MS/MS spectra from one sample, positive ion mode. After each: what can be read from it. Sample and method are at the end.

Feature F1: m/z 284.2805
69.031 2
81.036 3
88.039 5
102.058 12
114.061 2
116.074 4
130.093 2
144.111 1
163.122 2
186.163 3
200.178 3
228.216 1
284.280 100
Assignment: Neutral losses: C4H8 to 228.216. RT = 379 s

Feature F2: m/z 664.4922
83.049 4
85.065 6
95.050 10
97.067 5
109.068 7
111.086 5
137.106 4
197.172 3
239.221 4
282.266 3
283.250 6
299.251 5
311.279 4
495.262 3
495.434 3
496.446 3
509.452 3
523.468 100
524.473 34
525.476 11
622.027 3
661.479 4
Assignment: The ion is C35H71NO8P+. RT = 389 s

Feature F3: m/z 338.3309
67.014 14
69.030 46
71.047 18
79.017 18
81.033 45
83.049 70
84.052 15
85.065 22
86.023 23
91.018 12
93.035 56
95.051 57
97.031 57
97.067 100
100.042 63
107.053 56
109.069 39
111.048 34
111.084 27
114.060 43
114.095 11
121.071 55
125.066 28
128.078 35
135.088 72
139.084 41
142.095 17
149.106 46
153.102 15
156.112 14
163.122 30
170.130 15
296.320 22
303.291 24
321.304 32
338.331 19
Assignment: Neutral losses: NH3 to 321.304, C2H2O to 296.320. By mass alone: 86.023 C3H4NO2+, 85.065 C5H9O+, 83.049 C5H7O+. RT = 408 s

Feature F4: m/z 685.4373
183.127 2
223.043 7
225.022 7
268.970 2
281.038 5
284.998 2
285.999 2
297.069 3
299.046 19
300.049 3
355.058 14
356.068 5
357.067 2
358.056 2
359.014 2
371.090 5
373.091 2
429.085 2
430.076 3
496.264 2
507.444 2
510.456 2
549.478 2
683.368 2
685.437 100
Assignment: The ion is C42H63NaO4P+. This ion alone may not settle the call. RT = 448 s

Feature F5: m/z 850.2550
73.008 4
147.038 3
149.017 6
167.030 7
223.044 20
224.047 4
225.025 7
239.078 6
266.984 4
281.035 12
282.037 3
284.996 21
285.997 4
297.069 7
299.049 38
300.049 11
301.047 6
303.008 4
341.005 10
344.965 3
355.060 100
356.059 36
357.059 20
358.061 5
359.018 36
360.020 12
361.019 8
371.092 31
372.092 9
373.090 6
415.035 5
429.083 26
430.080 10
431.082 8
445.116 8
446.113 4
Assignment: Ion formula probably C42H44NO18+. This ion alone may not settle the call. Confidence 0.73. RT = 457 s.
Assigned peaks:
  431.082: C17H19O13+
  429.083: C21H17O10+
  415.035: C12H15O16+
  372.092: C15H18NO10+
  371.092: C23H15O5+
  361.019: C16H9O10+
  356.059: C11H16O13+•
  284.996: C6H7NO12+•
  281.035: C5H13O13+
  266.984: C3H7O14+

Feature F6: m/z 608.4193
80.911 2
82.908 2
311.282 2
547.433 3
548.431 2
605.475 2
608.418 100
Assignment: Ion formula probably C31H64NO6P2+. This scan alone may not settle the call. RT = 473 s

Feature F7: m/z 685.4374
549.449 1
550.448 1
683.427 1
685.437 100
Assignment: The ion is C42H63NaO4P+. This ion alone may not settle the call. RT = 494 s

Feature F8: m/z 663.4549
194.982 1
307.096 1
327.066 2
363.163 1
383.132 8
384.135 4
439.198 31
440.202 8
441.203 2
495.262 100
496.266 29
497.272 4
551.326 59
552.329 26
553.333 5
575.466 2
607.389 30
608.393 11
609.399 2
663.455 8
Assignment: The ion is C42H64O4P+. This scan alone may not settle the call. RT = 498 s

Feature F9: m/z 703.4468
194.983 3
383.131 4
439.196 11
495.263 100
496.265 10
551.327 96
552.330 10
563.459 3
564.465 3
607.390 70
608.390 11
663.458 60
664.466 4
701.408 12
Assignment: Ion formula probably C42H65NaO5P+. Confidence 0.87. RT = 510 s.
Assigned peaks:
  495.263: C28H41NaO4P+

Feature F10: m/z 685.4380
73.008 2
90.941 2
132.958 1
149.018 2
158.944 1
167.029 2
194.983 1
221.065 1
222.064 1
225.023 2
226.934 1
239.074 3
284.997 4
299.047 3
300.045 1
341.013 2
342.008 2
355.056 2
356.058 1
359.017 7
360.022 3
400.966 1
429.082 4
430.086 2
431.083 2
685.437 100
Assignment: Ion formula probably C42H63NaO4P+. This ion alone may not settle the call. RT = 530 s

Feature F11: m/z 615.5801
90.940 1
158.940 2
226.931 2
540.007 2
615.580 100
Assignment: Reads as inorganic or metal-containing ion. Confidence 0.80. RT = 539 s

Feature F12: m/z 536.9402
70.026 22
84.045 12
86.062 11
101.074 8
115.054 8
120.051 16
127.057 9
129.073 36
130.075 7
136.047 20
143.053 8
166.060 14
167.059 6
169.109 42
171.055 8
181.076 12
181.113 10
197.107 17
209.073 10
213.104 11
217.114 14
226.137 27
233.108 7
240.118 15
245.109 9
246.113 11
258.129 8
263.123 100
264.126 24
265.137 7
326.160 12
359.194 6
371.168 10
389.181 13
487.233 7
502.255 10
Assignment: By mass alone: 115.054 C9H7+, 84.045 C4H6NO+. RT = 565 s

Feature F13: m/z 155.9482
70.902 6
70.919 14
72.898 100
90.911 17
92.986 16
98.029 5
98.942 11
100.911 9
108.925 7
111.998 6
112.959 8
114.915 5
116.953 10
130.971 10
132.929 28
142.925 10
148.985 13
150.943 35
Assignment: Reads as inorganic or metal-containing ion. Confidence 0.80. RT = 568 s

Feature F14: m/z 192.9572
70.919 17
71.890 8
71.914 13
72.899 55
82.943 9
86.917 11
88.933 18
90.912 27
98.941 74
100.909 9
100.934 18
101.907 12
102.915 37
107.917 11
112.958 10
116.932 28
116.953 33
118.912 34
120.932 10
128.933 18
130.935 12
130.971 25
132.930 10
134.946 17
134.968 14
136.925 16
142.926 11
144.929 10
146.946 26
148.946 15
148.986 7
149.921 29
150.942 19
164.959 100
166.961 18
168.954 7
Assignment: Reads as inorganic or metal-containing ion. Confidence 0.80. RT = 570 s

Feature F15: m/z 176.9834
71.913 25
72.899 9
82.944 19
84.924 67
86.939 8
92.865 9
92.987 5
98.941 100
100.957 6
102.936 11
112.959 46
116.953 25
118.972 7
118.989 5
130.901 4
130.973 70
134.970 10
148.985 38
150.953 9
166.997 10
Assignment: Reads as inorganic or metal-containing ion. Confidence 0.80. RT = 571 s

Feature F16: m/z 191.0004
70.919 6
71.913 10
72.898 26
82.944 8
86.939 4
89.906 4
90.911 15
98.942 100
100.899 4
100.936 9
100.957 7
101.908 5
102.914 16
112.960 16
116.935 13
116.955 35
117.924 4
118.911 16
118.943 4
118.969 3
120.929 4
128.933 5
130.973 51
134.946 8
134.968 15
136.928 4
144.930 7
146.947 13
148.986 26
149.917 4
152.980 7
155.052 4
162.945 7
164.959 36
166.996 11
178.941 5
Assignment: Reads as inorganic or metal-containing ion. Confidence 0.80. RT = 571 s

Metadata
Organism listed for the study: Skin microbe isolates
MS platform: impact HD
Extract: SPE HLB, 100% MeOH elution
Setting: human skin isolate
Medium: TSB
Material: culture extract of skin isolate
Title: Human Skin Microbiome Isolates
